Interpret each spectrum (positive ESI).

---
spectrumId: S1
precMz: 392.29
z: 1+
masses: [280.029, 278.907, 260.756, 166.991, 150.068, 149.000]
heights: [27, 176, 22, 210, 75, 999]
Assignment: Likely siloxane background ion. This scan alone may not settle the call. Confidence 0.93. Elutes at 1437 s.

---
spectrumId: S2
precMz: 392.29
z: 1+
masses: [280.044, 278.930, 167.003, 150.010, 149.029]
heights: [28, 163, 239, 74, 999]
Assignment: Likely siloxane background ion. This scan alone may not settle the call. Confidence 0.93. Elutes at 1438 s.

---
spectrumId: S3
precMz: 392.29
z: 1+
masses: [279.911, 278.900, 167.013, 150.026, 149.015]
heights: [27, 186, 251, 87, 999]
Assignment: Likely siloxane background ion. This scan alone may not settle the call. Confidence 0.93. Elutes at 1439 s.

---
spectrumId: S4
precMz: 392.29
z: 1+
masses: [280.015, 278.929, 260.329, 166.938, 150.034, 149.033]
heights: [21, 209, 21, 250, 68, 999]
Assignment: Likely siloxane background ion. This scan alone may not settle the call. Confidence 0.93. Elutes at 1455 s.

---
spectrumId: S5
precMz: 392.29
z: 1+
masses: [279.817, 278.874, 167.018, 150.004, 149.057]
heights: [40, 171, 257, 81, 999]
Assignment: Likely siloxane background ion. This scan alone may not settle the call. Confidence 0.93. Elutes at 1456 s.

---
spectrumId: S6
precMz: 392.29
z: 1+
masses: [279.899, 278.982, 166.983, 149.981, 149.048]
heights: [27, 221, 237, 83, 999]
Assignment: Likely siloxane background ion. Confidence 0.95. Elutes at 1457 s.

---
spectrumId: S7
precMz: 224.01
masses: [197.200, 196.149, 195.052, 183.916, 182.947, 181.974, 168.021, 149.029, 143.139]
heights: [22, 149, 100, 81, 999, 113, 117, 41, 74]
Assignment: Likely inorganic or metal-containing ion. This scan alone may not settle the call. Confidence 0.78. Elutes at 1508 s.

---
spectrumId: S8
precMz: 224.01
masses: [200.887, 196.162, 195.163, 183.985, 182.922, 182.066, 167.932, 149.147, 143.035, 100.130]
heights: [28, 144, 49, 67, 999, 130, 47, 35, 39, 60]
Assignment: Likely inorganic or metal-containing ion. This scan alone may not settle the call. Confidence 0.78. Elutes at 1510 s.

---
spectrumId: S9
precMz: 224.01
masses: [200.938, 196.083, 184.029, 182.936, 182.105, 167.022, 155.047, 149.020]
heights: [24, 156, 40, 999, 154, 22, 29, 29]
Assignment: Likely inorganic or metal-containing ion. This scan alone may not settle the call. Confidence 0.78. Elutes at 1513 s.

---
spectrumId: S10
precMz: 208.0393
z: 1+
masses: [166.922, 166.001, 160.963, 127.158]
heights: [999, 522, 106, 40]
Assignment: Likely inorganic or metal-containing ion. Confidence 0.80. Elutes at 2081 s.

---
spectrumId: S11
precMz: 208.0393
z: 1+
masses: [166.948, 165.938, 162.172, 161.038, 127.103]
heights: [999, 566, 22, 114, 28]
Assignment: Likely inorganic or metal-containing ion. Confidence 0.80. Elutes at 2083 s.

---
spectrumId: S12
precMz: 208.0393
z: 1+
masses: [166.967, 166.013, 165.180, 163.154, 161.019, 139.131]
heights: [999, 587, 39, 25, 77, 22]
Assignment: Likely inorganic or metal-containing ion. This scan alone may not settle the call. Confidence 0.78. Elutes at 2085 s.

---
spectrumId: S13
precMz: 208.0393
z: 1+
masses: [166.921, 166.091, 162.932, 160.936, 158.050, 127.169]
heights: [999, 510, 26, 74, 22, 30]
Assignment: Likely inorganic or metal-containing ion. This scan alone may not settle the call. Confidence 0.69. Elutes at 2087 s.

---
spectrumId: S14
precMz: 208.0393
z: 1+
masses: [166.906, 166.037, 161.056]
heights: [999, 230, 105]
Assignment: Likely inorganic or metal-containing ion. This scan alone may not settle the call. Confidence 0.78. Elutes at 2100 s.

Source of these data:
Sample origin: Thalassiosira pseudonana
MS platform: Thermo Scientific LTQ FT Ultra
Preparation in this study: Extracts reconstituted in 90:10 water:acetonitrile; reverse-phase Synergi Fusion-RP column; LTQ FT Ultra, ESI positive, m/z 100-1000.
Sample: method: reverse phase LC, LTQ FT Ultra, ESI positive; extract: 90:10 water:acetonitrile
Study: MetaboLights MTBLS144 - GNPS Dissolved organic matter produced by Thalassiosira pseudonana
